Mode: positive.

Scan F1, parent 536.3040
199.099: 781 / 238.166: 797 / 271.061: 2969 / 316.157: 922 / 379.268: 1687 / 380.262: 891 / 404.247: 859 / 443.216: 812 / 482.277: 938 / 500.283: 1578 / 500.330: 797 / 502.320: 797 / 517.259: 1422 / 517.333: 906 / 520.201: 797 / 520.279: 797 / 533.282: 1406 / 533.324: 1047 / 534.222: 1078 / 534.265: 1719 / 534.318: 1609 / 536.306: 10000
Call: Mass differences fit HCl to 500.330, 2 H2O to 500.283. No confident formula. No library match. Retention 4.3 min.

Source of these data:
Species: Mus musculus
Acquired on: maXis
Preparation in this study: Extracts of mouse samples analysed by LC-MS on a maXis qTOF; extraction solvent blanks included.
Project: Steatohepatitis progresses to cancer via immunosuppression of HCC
Keywords: HCC, NAFLD, NASH
